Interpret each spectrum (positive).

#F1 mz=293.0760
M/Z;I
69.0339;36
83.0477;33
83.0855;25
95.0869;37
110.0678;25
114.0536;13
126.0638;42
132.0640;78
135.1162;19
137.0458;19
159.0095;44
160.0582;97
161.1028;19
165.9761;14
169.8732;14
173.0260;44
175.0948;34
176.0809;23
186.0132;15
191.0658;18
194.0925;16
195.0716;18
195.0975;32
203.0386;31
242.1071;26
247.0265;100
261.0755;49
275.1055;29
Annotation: Low-mass fragments fit 135.1162 C10H15+, 83.0855 C6H11+, 69.0339 C4H5O+.

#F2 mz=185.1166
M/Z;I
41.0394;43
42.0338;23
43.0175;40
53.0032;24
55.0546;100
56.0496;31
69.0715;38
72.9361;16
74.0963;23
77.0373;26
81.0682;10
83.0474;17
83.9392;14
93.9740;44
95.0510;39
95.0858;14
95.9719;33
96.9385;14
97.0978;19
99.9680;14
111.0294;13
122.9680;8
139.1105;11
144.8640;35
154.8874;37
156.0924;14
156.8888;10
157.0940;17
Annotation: Composition C10H17O3+; not identified further. Much of the strong signal is not assigned to this ion.

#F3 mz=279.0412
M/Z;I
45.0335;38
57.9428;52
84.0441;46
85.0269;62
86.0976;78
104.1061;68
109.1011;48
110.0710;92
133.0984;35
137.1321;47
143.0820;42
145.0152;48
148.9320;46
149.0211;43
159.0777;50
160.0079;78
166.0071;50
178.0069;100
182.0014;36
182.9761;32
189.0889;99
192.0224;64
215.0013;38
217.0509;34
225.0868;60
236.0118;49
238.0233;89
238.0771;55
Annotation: Low-mass fragments fit 84.0441 C4H6NO+, 45.0335 C2H5O+. Possible markers: 84.0441 (glutamate or glutamine fragment).

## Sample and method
Organism: Homo sapiens
Instrument: 6545 Q-TOF LC/MS
Project: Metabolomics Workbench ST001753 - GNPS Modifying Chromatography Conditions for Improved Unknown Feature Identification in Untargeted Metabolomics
Tags: GNPS
MassIVE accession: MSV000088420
